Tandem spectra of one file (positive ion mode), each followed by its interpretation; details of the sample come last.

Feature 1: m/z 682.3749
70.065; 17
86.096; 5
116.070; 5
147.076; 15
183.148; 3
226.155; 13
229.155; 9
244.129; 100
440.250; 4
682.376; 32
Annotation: Small ions: 147.076 C5H11N2O3+, 70.065 C4H8N+. Retention 6.9 min.

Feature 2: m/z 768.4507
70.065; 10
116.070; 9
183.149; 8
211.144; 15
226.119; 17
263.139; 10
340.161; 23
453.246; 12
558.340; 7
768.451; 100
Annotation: Small ions: 116.070 C5H10NO2+, 70.065 C4H8N+. Retention 7.0 min.

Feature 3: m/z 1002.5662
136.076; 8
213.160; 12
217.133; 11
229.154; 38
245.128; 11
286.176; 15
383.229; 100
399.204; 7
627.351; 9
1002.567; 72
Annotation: Fragment formulas: 399.204 C22H23N8+, 245.128 C14H17N2O2+, 229.154 C11H21N2O3+, 217.133 C13H17N2O+, 213.160 C11H21N2O2+, 136.076 C8H10NO+. Likely formula C52H75N9O11 ([M+H]+, ion C52H76N9O11+). Confidence 0.85. Retention 7.0 min.

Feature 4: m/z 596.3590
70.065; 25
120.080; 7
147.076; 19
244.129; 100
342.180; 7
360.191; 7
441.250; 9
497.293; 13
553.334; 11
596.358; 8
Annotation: Small ions: 147.076 C5H11N2O3+, 120.080 C8H10N+, 70.065 C4H8N+. Retention 7.0 min.

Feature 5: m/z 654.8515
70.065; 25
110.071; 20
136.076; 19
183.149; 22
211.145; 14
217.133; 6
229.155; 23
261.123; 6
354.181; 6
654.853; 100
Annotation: Small ions: 110.071 C5H8N3+, 70.065 C4H8N+. Retention 7.0 min.

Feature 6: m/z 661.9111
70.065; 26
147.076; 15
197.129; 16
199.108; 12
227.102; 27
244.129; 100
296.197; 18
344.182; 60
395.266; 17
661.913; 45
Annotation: Small ions: 147.076 C5H11N2O3+, 70.065 C4H8N+. Retention 7.1 min.

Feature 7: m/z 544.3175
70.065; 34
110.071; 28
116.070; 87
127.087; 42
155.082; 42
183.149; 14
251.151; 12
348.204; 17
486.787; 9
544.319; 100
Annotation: Small ions: 127.087 C6H11N2O+, 116.070 C5H10NO2+, 70.065 C4H8N+. Retention 7.1 min.

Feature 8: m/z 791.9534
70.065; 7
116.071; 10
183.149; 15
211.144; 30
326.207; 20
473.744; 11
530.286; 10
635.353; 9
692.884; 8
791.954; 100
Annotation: Small ions: 116.071 C5H10NO2+, 70.065 C4H8N+. Retention 7.1 min.

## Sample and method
Acquired on: impact II
Extract: C18 solid-phase extraction
Medium: LB
Run type: medium control
Dose: 30 uM
Time: 24 h
Project: Burkholderia trimethoprim SCFM2vsLB
Keywords: Burkholderia cenocepacia, artificial CF sputum media, trimethoprim
